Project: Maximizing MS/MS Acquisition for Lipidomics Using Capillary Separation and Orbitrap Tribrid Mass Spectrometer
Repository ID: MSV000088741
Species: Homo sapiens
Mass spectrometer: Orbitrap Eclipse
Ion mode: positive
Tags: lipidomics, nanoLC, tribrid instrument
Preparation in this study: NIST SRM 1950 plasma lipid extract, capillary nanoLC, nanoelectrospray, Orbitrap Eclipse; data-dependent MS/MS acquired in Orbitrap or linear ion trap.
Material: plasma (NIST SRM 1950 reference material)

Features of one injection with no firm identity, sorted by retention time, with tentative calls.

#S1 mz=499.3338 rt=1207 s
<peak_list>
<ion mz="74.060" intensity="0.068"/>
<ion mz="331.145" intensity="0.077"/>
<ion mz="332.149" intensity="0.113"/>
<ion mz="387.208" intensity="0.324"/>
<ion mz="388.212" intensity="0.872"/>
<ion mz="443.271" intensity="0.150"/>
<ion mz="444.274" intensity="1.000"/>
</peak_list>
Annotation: Precursor loses C4H8 to 443.271. Fragments with one fitting formula: 74.060 C3H8NO+.

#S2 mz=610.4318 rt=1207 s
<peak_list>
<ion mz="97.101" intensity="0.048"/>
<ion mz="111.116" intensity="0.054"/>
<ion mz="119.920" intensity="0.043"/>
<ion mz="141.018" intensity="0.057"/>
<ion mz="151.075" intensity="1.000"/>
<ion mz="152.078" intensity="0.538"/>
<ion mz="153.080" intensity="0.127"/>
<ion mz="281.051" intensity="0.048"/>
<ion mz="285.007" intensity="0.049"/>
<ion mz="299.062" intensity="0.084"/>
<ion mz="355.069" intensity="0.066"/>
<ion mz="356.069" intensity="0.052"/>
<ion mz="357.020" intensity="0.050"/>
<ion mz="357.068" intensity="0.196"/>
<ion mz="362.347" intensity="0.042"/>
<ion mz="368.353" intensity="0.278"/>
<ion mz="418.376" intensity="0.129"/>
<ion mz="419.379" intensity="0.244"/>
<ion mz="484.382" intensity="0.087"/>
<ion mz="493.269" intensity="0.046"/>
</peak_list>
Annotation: The ion is C34H60NO8+. A better scan would help confirm this.

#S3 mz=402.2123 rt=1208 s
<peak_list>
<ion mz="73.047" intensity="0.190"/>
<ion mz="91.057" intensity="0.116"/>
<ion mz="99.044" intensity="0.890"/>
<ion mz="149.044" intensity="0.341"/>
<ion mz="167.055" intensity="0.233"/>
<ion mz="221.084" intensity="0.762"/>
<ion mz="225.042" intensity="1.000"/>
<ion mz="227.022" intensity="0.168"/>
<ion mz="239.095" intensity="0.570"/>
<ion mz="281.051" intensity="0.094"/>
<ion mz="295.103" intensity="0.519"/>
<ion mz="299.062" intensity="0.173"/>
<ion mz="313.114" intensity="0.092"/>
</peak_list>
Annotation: Likely siloxane background ion. (p = 0.95)

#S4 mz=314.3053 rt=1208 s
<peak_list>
<ion mz="55.018" intensity="0.528" label="C3H3O+"/>
<ion mz="57.070" intensity="0.157" label="C4H9+"/>
<ion mz="62.024" intensity="0.125" label="CH4NO2+"/>
<ion mz="71.086" intensity="0.063" label="C5H11+"/>
<ion mz="79.054" intensity="0.047" label="C6H7+"/>
<ion mz="81.070" intensity="0.346" label="C6H9+"/>
<ion mz="91.054" intensity="1.000" label="C7H7+"/>
<ion mz="92.057" intensity="0.611"/>
<ion mz="99.080" intensity="0.048" label="C6H11O+"/>
<ion mz="149.023" intensity="0.395"/>
<ion mz="150.026" intensity="0.302"/>
<ion mz="225.112" intensity="0.277"/>
<ion mz="314.304" intensity="0.098" label="C19H40NO2+ precursor"/>
</peak_list>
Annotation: C19H40NO2+; most likely C19H39NO2 as [M+H]+. No structure assigned. (p = 0.84)

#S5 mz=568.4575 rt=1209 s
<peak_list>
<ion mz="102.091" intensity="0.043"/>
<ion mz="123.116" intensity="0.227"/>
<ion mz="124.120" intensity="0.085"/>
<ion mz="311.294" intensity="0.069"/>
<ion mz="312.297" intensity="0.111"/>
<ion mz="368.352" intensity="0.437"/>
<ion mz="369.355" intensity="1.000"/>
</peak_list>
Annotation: Best ion formula, uncertain: C33H62NO6+. A better scan would help confirm this.

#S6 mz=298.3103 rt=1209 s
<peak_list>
<ion mz="57.070" intensity="0.482" label="C4H9+"/>
<ion mz="71.085" intensity="0.261" label="C5H11+"/>
<ion mz="73.047" intensity="0.105"/>
<ion mz="85.101" intensity="0.200" label="C6H13+"/>
<ion mz="91.057" intensity="0.060"/>
<ion mz="97.100" intensity="0.058" label="C7H13+"/>
<ion mz="99.044" intensity="0.063"/>
<ion mz="154.915" intensity="0.050"/>
<ion mz="157.977" intensity="0.069"/>
<ion mz="183.874" intensity="0.057"/>
<ion mz="227.043" intensity="0.063"/>
<ion mz="261.736" intensity="0.053"/>
<ion mz="298.310" intensity="1.000" label="C19H40NO+ precursor"/>
</peak_list>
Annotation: Best ion formula, uncertain: C19H40NO+. A better scan would help confirm this. (p = 0.83)

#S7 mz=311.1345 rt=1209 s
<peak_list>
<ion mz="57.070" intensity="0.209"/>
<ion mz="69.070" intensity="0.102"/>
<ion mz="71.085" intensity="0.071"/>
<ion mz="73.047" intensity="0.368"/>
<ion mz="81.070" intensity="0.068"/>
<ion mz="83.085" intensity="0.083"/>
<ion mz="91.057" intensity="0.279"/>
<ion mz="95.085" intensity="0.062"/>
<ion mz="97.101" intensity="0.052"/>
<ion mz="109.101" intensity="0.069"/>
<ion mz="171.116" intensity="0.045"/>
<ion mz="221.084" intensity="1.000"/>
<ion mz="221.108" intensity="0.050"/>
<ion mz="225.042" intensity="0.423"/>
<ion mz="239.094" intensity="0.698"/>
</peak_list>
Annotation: Likely siloxane background ion. (p = 0.95)

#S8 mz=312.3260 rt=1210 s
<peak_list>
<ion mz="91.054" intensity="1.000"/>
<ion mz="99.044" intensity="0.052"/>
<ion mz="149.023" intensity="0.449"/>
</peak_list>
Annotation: Best ion formula, uncertain: C20H42NO+.
